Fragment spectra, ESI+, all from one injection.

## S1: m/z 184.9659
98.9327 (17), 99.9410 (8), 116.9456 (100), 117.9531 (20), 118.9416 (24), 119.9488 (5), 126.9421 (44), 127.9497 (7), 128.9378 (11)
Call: Likely inorganic or metal-containing ion. Estimated probability 0.80. Elutes at 9.4 min.

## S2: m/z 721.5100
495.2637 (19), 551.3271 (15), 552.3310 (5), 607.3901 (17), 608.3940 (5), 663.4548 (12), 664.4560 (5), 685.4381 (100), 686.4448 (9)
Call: Tentative composition C44H70N2O4P+. This ion alone may not settle the call. Much of the strong signal is not assigned to this ion. Elutes at 8.5 min.

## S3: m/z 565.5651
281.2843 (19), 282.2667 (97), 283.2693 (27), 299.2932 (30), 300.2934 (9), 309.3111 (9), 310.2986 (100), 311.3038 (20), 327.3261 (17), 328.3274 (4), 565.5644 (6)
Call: Tentative formulas, best first: C36H73N2O2+ (56% of fragment height). Elutes at 7.3 min.

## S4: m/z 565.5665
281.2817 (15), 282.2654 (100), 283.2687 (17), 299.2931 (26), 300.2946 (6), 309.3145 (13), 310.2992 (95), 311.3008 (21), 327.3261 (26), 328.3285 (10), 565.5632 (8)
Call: Tentative formulas, best first: C36H73N2O2+ (55% of fragment height). Elutes at 7.3 min.

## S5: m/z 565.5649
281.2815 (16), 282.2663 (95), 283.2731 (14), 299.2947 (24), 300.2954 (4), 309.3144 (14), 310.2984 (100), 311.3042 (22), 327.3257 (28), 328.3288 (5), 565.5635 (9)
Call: Tentative formulas, best first: C36H73N2O2+ (71% of fragment height). Elutes at 7.3 min.

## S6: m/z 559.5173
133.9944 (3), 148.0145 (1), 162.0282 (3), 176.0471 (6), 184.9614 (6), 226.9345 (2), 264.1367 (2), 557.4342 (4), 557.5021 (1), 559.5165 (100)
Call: Likely inorganic or metal-containing ion. A better scan would help confirm this. Estimated probability 0.52. Elutes at 8.6 min.

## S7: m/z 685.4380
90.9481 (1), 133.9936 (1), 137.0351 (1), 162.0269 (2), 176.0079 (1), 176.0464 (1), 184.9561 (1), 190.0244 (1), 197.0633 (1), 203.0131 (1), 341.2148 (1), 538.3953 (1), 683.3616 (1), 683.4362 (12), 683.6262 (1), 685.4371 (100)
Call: Tentative composition C42H63NaO4P+. This ion alone may not settle the call. Elutes at 8.4 min.

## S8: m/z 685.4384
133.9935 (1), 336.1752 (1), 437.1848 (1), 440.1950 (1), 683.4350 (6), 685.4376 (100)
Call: Ion formula C42H63NaO4P+; adduct and structure open. This ion alone may not settle the call. Elutes at 8.4 min.

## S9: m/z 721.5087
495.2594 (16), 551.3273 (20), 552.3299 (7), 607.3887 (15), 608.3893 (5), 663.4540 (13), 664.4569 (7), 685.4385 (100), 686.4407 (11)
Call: Tentative composition C44H70N2O4P+. This ion alone may not settle the call. Much of the strong signal is not assigned to this ion. Elutes at 8.5 min.

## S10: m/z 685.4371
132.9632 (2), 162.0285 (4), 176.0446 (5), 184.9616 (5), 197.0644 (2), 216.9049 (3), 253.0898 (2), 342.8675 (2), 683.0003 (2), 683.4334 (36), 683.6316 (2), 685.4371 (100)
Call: Tentative composition C42H63NaO4P+. This ion alone may not settle the call. Elutes at 8.4 min.

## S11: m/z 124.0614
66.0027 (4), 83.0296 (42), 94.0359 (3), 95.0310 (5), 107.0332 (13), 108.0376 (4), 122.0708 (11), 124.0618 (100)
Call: Tentative composition C3H10NO4+. A better scan would help confirm this. Elutes at 9.3 min.

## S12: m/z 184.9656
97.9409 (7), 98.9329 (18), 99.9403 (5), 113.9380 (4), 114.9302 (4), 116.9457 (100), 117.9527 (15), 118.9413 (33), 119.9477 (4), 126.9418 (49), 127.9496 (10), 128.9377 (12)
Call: Likely inorganic or metal-containing ion. Estimated probability 0.80. Elutes at 9.4 min.

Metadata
Source: Lactarius fallax
Mass spectrometer: impact HD
Study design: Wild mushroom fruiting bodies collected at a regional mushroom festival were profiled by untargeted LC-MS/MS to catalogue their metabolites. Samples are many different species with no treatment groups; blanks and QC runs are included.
Sample: setting: wild collected, mushroom festival, rural; material: mushroom fruiting body tissue; extract: methanol
Project: Mount Pisgah Mushrooms 2019 Samples
